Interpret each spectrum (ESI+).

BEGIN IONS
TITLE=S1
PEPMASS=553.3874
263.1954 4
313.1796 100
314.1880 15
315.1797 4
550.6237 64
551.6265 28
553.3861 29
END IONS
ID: Tentative composition C30H58NaO5S+. Retention time: 5.9 min.
Structure candidates for C30H58O5S [M+Na]+, most likely first: Didodecyl 3,3'-sulphinylbispropionate, CCCCCCCCCCCCOC(=O)CC[S+]([O-])CCC(=O)OCCCCCCCCCCCC 0.41; other 0.59

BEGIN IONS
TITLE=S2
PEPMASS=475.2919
250.0594 5
251.0458 46 C12H12O4P+
252.0506 9
306.1232 7
307.1086 77 C16H20O4P+
308.1161 13
362.1893 15
363.1732 100 C20H28O4P+
364.1751 15
418.2532 4
419.2391 6 C24H36O4P+ loss of C4H8
END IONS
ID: Tentatively bis(2,4-ditert-butylphenyl) hydrogen phosphate, CC(C)(C)c1ccc(OP(=O)(O)Oc2ccc(C(C)(C)C)cc2C(C)(C)C)c(C(C)(C)C)c1 (C28H43O4P, [M+H]+). Likely class: Organic phosphoric acids and derivatives. Retention time: 4.4 min.
Structure candidates for C28H43O4P [M+H]+, most likely first: bis(2,4-ditert-butylphenyl) hydrogen phosphate, CC(C)(C)c1ccc(OP(=O)(O)Oc2ccc(C(C)(C)C)cc2C(C)(C)C)c(C(C)(C)C)c1 0.57; other 0.43

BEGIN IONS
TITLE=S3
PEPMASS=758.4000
199.1004 8
217.1276 16
218.1363 7
227.1017 22
228.1054 7
229.1208 6
245.1312 8
247.1324 9
268.1672 7
273.1690 5
320.1388 8
326.1758 8
344.1812 100
345.1817 27
371.2464 6
374.1597 7
387.2411 4
471.2150 4
471.7892 6
476.3277 6
491.2434 11
493.2681 5
543.3188 3
560.2745 4
572.3010 5
584.0573 5
588.2980 17
589.3087 6 C31H45N2O9+
611.1392 6
613.7253 4
729.9720 6
758.4091 5 C37H56N7O10+ (precursor)
END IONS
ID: Likely formula C37H55N7O10 ([M+H]+, ion C37H56N7O10+). Retention time: 2.1 min.
Structure candidates for C37H55N7O10 [M+H]+, most likely first: CC(NC(=O)C(N)C(C)C)C(=O)N1CCCC1C(=O)NC(Cc1ccccc1)C(=O)N1CCCC1C(=O)NC(CCC(=O)O)C(=O)NC(C(=O)O)C(C)C (in silico) 0.22; other 0.78

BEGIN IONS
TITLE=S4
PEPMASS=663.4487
327.0760 11 C18H16O4P+
383.1369 31 C22H24O4P+
384.1432 8
439.1991 55 C26H32O4P+
440.2007 17
495.2605 100 C30H40O4P+
496.2643 27
497.2657 5
551.3199 42
552.3269 16
607.3834 9
608.3851 7
END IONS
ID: Likely Tris(2,4-di-tert-butylphenyl)phosphate, CC(C)(C)c1ccc(OP(=O)(Oc2ccc(C(C)(C)C)cc2C(C)(C)C)Oc2ccc(C(C)(C)C)cc2C(C)(C)C)c(C(C)(C)C)c1 (C42H63O4P, [M+H]+). Likely class: Organic phosphoric acids and derivatives. Retention time: 7.2 min.
Structure candidates for C42H63O4P [M+H]+, most likely first: Tris(2,4-di-tert-butylphenyl)phosphate, CC(C)(C)c1ccc(OP(=O)(Oc2ccc(C(C)(C)C)cc2C(C)(C)C)Oc2ccc(C(C)(C)C)cc2C(C)(C)C)c(C(C)(C)C)c1 0.84; other 0.16

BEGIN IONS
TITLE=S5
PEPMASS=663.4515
251.0406 5
327.0760 10 C18H16O4P+
363.1723 3
383.1392 36 C22H24O4P+
384.1415 8
439.2003 59 C26H32O4P+
440.1983 17
495.2603 100 C30H40O4P+
496.2646 31
497.2663 4
551.3234 62 C34H48O4P+
552.3274 16
553.3271 4
607.3857 12 C38H56O4P+ loss of C4H8
608.3870 9
END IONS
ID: Likely Tris(2,4-di-tert-butylphenyl)phosphate, CC(C)(C)c1ccc(OP(=O)(Oc2ccc(C(C)(C)C)cc2C(C)(C)C)Oc2ccc(C(C)(C)C)cc2C(C)(C)C)c(C(C)(C)C)c1 (C42H63O4P, [M+H]+). Retention time: 7.2 min.
Structure candidates for C42H63O4P [M+H]+, most likely first: Tris(2,4-di-tert-butylphenyl)phosphate, CC(C)(C)c1ccc(OP(=O)(Oc2ccc(C(C)(C)C)cc2C(C)(C)C)Oc2ccc(C(C)(C)C)cc2C(C)(C)C)c(C(C)(C)C)c1 0.84; other 0.16

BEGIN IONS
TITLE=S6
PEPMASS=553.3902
263.1967 4 C15H28NaO2+
313.1812 100
314.1827 15
315.1785 5
550.6244 5
553.3866 30 C30H58NaO5S+ (precursor)
END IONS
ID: Likely formula C30H58O5S ([M+Na]+, ion C30H58NaO5S+). Retention time: 5.8 min.
Structure candidates for C30H58O5S [M+Na]+, most likely first: Didodecyl 3,3'-sulphinylbispropionate, CCCCCCCCCCCCOC(=O)CC[S+]([O-])CCC(=O)OCCCCCCCCCCCC 0.37; other 0.63

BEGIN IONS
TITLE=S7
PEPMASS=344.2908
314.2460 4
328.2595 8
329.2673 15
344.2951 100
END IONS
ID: Tentative composition C23H38NO+. Retention time: 5.3 min.

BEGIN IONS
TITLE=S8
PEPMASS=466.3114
158.0762 8
185.1232 5
187.1415 3
199.1454 6
200.1504 4
209.1270 10
211.1443 4
213.1611 4
225.1670 4
227.1588 5
241.1912 6
249.1641 3
281.2030 5
293.2302 4 C15H33O5+
295.2357 9
304.1925 4 C18H26NO3+
309.2375 3
318.2036 4
319.2408 34 C24H31+
320.2455 15
321.2531 4
337.2510 76 C24H33O+
338.2549 19
339.2581 4
355.2547 6
358.2395 3
394.2793 4
412.2829 100 C26H38NO3+ loss of 3 H2O
413.2893 39 C23H41O6+ loss of C3H3N
414.2918 8
430.2940 6 C26H40NO4+ loss of 2 H2O
431.2888 4
END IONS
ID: Tentatively glycocholic acid, CC(CCC(=O)NCC(=O)O)C1CCC2C3C(O)CC4CC(O)CCC4(C)C3CC(O)C12C (C26H43NO6, [M+H]+). Retention time: 2.5 min.
Structure candidates for C26H43NO6 [M+H]+, most likely first: glycocholic acid, CC(CCC(=O)NCC(=O)O)C1CCC2C3C(O)CC4CC(O)CCC4(C)C3CC(O)C12C 0.54; CC(CCC(=O)NCC(=O)O)C1CCC2C3(O)CCC4CC(O)CCC4(C)C3CC(O)C12C 0.13; CC(CCC(=O)NCC(=O)O)C1CCC2C3CC(O)C4CC(O)CCC4(C)C3CC(O)C12C 0.03; other 0.30

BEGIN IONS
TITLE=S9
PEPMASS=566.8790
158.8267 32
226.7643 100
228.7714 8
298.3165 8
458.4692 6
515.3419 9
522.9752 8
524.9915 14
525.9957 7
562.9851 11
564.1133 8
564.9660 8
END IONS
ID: Likely inorganic or metal-containing ion. This scan alone may not settle the call. Retention time: 7.7 min.

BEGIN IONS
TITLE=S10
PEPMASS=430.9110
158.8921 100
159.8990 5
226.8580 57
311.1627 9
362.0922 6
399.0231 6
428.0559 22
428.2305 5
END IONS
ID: Likely inorganic or metal-containing ion. Retention time: 8.6 min.

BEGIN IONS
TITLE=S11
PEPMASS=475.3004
307.1103 100 C16H20O4P+
308.1082 62
363.1729 54 C20H28O4P+
364.1724 33
374.2189 27
417.2179 51 C24H34O4P+ loss of C4H10
433.2592 51
435.2686 73 C25H40O4P+ loss of C3H4
436.2648 53
472.7541 34
END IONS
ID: Tentatively bis(2,4-ditert-butylphenyl) hydrogen phosphate, CC(C)(C)c1ccc(OP(=O)(O)Oc2ccc(C(C)(C)C)cc2C(C)(C)C)c(C(C)(C)C)c1 (C28H43O4P, [M+H]+). Likely class: Organic phosphoric acids and derivatives. This scan alone may not settle the call. Retention time: 4.6 min.
Structure candidates for C28H43O4P [M+H]+, most likely first: bis(2,4-ditert-butylphenyl) hydrogen phosphate, CC(C)(C)c1ccc(OP(=O)(O)Oc2ccc(C(C)(C)C)cc2C(C)(C)C)c(C(C)(C)C)c1 0.53; other 0.47

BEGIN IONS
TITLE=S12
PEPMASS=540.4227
123.1102 4
283.2627 42 C18H35O2+
284.2684 9
340.3210 100 C21H42NO2+
341.3248 21
366.3338 7 C23H44NO2+
540.4249 16 C31H58NO6+ (precursor)
END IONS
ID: Tentative composition C31H58NO6+. This scan alone may not settle the call. Retention time: 3.4 min.
Structure candidates for C31H57NO6 [M+H]+, most likely first: CCCCCCCCCCCCCCCC(=O)OCCN1C(C)(C)CC(OC(=O)CCC(=O)O)CC1(C)C (in silico) 0.16; other 0.84

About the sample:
Species named by the depositors: Multiple
MS platform: micrOTOF-Q II
Preparation in this study: Ethyl acetate extracts of isolate cultures; LC-MS on micrOTOF-Q II.
Study design: Soil bacterial isolates were grown in media with high or low phosphate, with or without Arabidopsis root exudate, to see how phosphate and exudate change their metabolites. Each isolate from box one of the library was extracted with ethyl acetate.
Strain: isolate 244
Extract: ethyl acetate
Repository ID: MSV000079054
